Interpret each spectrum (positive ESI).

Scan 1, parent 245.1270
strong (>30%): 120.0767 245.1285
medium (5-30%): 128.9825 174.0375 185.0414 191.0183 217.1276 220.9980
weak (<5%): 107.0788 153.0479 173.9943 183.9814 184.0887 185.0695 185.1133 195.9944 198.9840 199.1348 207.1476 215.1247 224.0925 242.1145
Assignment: Best ion formula, uncertain: C14H17N2O2+. This scan alone may not settle the call. Eluted at 1.6 min.

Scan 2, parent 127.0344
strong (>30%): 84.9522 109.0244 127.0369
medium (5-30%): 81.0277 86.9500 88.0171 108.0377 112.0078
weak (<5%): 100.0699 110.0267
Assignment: Mass differences fit H2O to 109.0244, CH2O2 to 81.0277. Eluted at 1.7 min.

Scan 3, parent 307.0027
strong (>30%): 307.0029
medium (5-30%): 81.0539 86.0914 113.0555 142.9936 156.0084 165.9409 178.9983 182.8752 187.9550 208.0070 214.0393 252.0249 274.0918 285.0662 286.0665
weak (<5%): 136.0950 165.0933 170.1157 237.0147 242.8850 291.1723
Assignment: The ion is C10H9ClN4NaO2S+. This ion alone may not settle the call. Eluted at 2.5 min.

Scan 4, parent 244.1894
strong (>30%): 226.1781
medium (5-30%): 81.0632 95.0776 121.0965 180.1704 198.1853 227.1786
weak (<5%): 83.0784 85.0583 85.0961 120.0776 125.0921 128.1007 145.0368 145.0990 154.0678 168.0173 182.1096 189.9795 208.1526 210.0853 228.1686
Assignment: [M+H]+ of C13H25NO3; a weak lead is N-Undecanoylglycine, CCCCCCCCCCC(=O)NCC(=O)O or something close to it. This scan alone may not settle the call. Eluted at 3.1 min.
Fragment ions: 198.1853 C12H24NO+ (loss of CH2O2); 226.1781 C13H24NO2+ (loss of H2O)
Possible structures for C13H25NO3 [M+H]+ (probability): N-Undecanoylglycine, CCCCCCCCCCC(=O)NCC(=O)O: 0.39; something else: 0.61

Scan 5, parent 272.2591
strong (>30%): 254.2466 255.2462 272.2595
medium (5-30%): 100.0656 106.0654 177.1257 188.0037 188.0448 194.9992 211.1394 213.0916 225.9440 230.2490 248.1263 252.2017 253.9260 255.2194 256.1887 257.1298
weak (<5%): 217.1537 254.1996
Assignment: Best ion formula, uncertain: C16H34NO2+. Eluted at 3.5 min.
Fragment ions: 254.2466 C16H32NO+ (loss of H2O); 272.2595 C16H34NO2+ (precursor)

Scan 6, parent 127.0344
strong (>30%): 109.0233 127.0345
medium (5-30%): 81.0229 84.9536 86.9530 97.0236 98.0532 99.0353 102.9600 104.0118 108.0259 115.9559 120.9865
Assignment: Mass differences fit H2O to 109.0233, CH2O to 97.0236. Eluted at 1.2 min.

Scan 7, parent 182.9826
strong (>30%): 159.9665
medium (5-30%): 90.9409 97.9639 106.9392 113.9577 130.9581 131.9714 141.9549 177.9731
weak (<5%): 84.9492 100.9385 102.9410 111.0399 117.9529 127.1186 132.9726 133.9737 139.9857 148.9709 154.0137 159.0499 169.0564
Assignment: Reads as inorganic or metal-containing ion. Eluted at 0.8 min.

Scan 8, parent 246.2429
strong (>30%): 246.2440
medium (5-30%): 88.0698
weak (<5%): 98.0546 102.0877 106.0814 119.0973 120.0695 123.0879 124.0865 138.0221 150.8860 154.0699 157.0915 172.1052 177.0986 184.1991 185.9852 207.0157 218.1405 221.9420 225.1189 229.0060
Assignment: Best ion formula, uncertain: C14H32NO2+. Eluted at 3.0 min.

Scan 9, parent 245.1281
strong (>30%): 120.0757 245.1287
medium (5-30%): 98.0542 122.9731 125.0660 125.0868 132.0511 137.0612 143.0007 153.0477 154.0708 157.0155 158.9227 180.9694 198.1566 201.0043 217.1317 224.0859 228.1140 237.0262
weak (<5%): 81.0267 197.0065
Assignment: Ion C14H17N2O2+, likely [M+H]+ of C14H16N2O2; structure open. Some main peaks are unassigned, so the spectrum may be mixed. Eluted at 2.6 min.

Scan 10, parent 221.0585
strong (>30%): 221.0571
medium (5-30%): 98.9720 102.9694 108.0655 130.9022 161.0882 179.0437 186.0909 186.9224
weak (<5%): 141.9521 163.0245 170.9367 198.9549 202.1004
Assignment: The ion is C10H10ClN4+. This scan alone may not settle the call. Eluted at 0.8 min.

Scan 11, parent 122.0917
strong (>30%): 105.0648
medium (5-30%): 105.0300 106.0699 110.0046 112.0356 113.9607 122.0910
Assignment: Tentative formulas, best first: C3H12N3O2+ (41% of fragment height). Top candidate: [M+H]+ of C3H11N3O2. Mass differences fit NH3 to 105.0648. Eluted at 3.3 min.

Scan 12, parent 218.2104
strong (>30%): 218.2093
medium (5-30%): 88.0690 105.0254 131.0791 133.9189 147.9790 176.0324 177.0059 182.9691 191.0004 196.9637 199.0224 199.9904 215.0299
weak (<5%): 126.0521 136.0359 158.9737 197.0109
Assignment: Best ion formula, uncertain: C12H28NO2+. This scan alone may not settle the call. Eluted at 2.7 min.

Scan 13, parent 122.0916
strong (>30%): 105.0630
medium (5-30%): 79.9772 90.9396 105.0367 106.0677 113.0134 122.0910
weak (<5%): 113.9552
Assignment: Best ion formula, uncertain: C3H12N3O2+. May be an in-source fragment. Eluted at 1.1 min.

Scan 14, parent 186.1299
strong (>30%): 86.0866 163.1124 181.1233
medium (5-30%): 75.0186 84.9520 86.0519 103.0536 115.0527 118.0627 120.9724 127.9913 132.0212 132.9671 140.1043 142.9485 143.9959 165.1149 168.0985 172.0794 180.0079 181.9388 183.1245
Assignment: No confident match or formula. Eluted at 2.9 min.

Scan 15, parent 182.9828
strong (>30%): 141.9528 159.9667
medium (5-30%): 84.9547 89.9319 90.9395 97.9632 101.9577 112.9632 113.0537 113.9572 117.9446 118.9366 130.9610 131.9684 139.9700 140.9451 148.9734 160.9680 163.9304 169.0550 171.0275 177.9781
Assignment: Reads as inorganic or metal-containing ion. This scan alone may not settle the call. Eluted at 1.8 min.

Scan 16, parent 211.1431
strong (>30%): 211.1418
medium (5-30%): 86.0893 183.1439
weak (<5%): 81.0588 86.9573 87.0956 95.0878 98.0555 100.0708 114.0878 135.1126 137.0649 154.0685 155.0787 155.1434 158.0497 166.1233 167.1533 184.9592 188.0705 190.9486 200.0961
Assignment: Best ion formula, uncertain: C11H19N2O2+. Eluted at 3.0 min.

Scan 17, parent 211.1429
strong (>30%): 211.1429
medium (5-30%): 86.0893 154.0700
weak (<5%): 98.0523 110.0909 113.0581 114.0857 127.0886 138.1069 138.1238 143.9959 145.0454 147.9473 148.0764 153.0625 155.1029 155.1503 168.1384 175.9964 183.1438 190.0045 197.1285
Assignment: Best ion formula, uncertain: C11H19N2O2+. This scan alone may not settle the call. Eluted at 0.9 min.

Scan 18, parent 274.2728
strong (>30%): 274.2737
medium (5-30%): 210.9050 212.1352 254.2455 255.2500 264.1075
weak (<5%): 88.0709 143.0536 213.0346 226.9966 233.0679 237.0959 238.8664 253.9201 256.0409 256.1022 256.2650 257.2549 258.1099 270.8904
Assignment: Best ion formula, uncertain: C16H36NO2+. This scan alone may not settle the call. Eluted at 3.5 min.

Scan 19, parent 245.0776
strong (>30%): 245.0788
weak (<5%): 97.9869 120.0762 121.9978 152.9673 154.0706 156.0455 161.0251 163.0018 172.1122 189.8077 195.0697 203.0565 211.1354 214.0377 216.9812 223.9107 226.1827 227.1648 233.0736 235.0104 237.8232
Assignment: Best ion formula, uncertain: C12H14NaO4+. This scan alone may not settle the call. Eluted at 3.5 min.

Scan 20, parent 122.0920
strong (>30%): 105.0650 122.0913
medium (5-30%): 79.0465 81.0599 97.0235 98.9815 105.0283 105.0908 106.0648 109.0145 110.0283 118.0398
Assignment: Best ion formula, uncertain: C3H12N3O2+. This scan alone may not settle the call. Eluted at 2.8 min.
Fragment ions: 105.0650 C3H9N2O2+ (loss of NH3); 122.0913 C3H12N3O2+ (precursor)
Possible structures for C3H11N3O2 [M+H]+ (probability): 3,3,3-triaminopropane-1,2-diol, NC(N)(N)C(O)CO: 0.10; something else: 0.90

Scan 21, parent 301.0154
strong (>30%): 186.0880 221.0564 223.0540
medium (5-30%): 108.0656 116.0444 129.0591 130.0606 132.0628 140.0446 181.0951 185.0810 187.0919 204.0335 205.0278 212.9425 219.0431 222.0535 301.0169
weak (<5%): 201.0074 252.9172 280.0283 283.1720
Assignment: Mass differences fit SO3 to 221.0564. Eluted at 0.7 min.

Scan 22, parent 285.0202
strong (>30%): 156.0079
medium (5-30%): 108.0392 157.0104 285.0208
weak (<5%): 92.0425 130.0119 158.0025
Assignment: [M+H]+ of C10H9ClN4O2S; best candidate, uncertain: Sulfachloropyridazine, Nc1ccc(S(=O)(=O)Nc2ccc(Cl)nn2)cc1. Eluted at 2.4 min.
Possible structures for C10H9ClN4O2S [M+H]+ (probability): Sulfachloropyridazine, Nc1ccc(S(=O)(=O)Nc2ccc(Cl)nn2)cc1: 0.65; something else: 0.35

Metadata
Instrument: maXis
Study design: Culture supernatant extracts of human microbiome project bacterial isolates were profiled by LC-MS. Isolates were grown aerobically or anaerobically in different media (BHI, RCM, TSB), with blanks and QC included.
Run type: blank
Method: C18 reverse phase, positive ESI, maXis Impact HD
Project: HMP cultures full set
